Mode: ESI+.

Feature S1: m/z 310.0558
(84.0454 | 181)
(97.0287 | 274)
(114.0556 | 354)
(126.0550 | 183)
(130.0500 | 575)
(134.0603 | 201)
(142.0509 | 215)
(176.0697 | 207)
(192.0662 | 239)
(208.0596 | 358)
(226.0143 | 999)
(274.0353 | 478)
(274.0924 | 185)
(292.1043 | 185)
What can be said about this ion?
Mass differences fit 2 H2O to 274.0353. Formula candidates: C13H12NO8+ (47% of fragment height). Assuming C13H12NO8+: assigned ions: 274.0353 C13H8NO6+, 208.0596 C10H10NO4+, 192.0662 C10H10NO3+, 142.0509 C6H8NO3+, 134.0603 C8H8NO+, 130.0500 C5H8NO3+, 126.0550 C6H8NO2+, 114.0556 C5H8NO2+, 97.0287 C5H5O2+, 84.0454 C4H6NO+. Eluted at 0.2 min.

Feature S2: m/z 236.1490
(86.0972 | 151) C5H12N+
(97.0290 | 109) C5H5O2+
(112.0406 | 55)
(112.1133 | 44)
(116.1086 | 54)
(123.0801 | 42) C8H11O+
(126.0570 | 42)
(137.1012 | 41)
(156.1011 | 53) C8H14NO2+
(158.1196 | 106)
(162.0743 | 45)
(200.1263 | 359)
(218.1381 | 999) C10H20NO4+
(219.1378 | 71)
Identity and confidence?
Likely formula C10H21NO5 ([M+H]+, ion C10H22NO5+). This scan alone may not settle the call. Eluted at 0.3 min.

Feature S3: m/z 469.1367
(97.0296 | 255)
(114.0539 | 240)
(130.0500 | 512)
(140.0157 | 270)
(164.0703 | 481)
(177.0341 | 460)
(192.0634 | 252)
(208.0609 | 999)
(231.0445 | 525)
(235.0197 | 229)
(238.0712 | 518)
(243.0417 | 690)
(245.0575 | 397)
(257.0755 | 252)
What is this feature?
Small ions: 130.0500 C5H8NO3+. Eluted at 0.3 min.

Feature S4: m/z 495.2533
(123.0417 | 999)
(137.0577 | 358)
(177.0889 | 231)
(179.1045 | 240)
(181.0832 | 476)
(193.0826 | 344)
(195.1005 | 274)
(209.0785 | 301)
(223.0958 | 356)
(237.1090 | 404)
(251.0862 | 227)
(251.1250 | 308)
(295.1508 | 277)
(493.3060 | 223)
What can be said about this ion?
Not annotated. Eluted at 10.1 min.

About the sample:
Acquired on: maXis
Preparation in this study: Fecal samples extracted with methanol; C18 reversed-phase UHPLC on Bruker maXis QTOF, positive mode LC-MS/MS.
Run type: pooled QC
Method: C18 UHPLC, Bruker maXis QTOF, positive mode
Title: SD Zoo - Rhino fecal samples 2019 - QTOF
Keywords: rhino, transition, fecal metabolome
